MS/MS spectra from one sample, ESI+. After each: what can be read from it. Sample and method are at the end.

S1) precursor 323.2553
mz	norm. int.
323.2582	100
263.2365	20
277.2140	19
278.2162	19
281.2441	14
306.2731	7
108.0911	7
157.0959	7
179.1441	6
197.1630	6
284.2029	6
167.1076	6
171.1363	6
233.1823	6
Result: Ion formula C20H35O3+; adduct and structure open. A better scan would help confirm this. RT 7.3 min.

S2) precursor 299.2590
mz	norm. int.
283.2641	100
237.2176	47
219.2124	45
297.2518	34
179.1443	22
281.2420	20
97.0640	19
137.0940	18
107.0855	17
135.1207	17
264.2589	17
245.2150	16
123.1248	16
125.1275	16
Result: Ion formula probably C18H35O3+. Much of the strong signal is not assigned to this ion. RT 7.3 min.

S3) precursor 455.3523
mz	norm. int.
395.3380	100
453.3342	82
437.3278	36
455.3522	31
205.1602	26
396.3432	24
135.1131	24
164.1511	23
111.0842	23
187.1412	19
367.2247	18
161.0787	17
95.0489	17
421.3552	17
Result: Ion formula probably C30H47O3+. Much of the strong signal is not assigned to this ion. RT 7.3 min.

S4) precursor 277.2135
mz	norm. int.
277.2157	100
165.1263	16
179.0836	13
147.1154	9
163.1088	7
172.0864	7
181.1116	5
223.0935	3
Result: Ion formula probably C18H29O2+. Possibly formed in the source. RT 7.2 min.

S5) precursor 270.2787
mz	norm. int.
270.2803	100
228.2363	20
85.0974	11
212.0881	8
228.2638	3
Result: Ion formula probably C17H36NO+. RT 7.3 min.

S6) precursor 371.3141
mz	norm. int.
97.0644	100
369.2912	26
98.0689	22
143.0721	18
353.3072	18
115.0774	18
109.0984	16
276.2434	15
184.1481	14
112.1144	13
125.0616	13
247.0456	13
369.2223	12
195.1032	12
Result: Ion formula probably C22H43O4+. Much of the strong signal is not assigned to this ion. RT 7.2 min.

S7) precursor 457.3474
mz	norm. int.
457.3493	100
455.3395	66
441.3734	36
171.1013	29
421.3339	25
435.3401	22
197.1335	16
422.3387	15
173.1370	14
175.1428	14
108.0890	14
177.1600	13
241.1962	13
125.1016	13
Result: Formula: undetermined. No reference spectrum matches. RT 7.3 min.

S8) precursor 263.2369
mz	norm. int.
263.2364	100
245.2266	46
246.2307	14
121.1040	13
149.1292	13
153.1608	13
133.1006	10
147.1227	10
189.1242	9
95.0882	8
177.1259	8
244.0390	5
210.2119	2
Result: Ion formula C18H31O+; adduct and structure open. RT 7.3 min.

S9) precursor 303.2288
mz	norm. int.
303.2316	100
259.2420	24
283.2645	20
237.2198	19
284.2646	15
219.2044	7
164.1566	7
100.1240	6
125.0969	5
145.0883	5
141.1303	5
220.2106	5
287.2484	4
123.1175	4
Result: Ion formula probably C20H31O2+. A better scan would help confirm this. (p = 0.84). RT 7.3 min.
Peak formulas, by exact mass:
  123.1175 C9H15+
  125.0969 C8H13O+
  237.2198 C16H29O+ loss of C4H2O
  259.2420 C19H31+ loss of CO2
  303.2316 C20H31O2+ precursor

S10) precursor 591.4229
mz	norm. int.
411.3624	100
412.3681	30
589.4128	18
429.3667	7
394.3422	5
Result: [M+H]+ of C35H58O7; a weak lead is CCC(CCC(C)C1CCC2C3C(=O)C=C4CC(OC5OC(CO)C(O)C(O)C5O)CCC4(C)C3CCC12C)C(C)C or something close to it. (p = 0.56). RT 7.3 min.
Possible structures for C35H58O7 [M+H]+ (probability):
  0.56 CCC(CCC(C)C1CCC2C3C(=O)C=C4CC(OC5OC(CO)C(O)C(O)C5O)CCC4(C)C3CCC12C)C(C)C
  0.44 none of these
Peak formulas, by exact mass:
  411.3624 C29H47O+

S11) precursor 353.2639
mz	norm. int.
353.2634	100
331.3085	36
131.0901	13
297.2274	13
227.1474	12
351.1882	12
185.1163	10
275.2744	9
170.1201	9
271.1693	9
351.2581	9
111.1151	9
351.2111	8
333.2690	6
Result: Ion formula probably C19H38NaO4+. This ion alone may not settle the call. RT 7.2 min.

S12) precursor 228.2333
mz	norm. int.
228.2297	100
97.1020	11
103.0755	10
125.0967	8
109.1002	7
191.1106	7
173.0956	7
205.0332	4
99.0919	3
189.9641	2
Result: Ion formula probably C14H30NO+. A better scan would help confirm this. RT 7.3 min.

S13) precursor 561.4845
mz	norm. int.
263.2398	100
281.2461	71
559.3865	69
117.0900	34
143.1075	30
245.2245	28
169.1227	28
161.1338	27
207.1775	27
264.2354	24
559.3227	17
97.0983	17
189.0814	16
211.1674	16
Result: Ion formula probably C36H65O4+. This ion alone may not settle the call. Much of the strong signal is not assigned to this ion. RT 7.3 min.

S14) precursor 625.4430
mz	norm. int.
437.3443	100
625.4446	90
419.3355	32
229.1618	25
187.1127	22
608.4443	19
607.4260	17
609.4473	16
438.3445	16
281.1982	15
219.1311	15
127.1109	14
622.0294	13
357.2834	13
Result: Ion formula probably C39H61O6+. A better scan would help confirm this. (p = 0.76). RT 7.2 min.
Possible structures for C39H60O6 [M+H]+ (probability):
  0.15 CC=C(C)C(=O)OC1CC(C)(C)CC2C3=CCC4C5(C)CCC(OC(=O)CCC)C(C)(C)C5CCC4(C)C3(C)CCC12C(=O)O
  0.13 CCCC(=O)OC1CCC2(C)C(CCC3(C)C2CC=C2C4CC(C)(C)CC(OC(=O)C=C(C)C)C4(C(=O)O)CCC23C)C1(C)C
  0.09 CC(C)=CC(=O)OC1CC(C)(C)CC2C3=CCC4C5(C)CCC(OC(=O)C(C)C)C(C)(C)C5CCC4(C)C3(C)CCC12C(=O)O
  0.07 CC=C(C)C(=O)OC1CC(C)(C)CC2C3=CCC4C5(C)CCC(OC(=O)C(C)C)C(C)(C)C5CCC4(C)C3(C)CCC12C(=O)O
  0.56 none of these
Peak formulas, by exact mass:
  127.1109 C8H15O+
  187.1127 C13H15O+
  419.3355 C23H47O6+
  437.3443 C30H45O2+

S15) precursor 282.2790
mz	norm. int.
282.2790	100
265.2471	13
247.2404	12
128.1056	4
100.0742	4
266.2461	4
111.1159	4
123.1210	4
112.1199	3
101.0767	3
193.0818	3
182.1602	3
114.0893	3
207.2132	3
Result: Ion formula C18H36NO+; adduct and structure open. RT 7.2 min.

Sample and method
Mass spectrometer: maXis
Study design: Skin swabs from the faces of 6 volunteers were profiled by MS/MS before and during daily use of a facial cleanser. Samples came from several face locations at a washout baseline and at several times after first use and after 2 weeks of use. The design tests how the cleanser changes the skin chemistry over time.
Run type: blank
Project: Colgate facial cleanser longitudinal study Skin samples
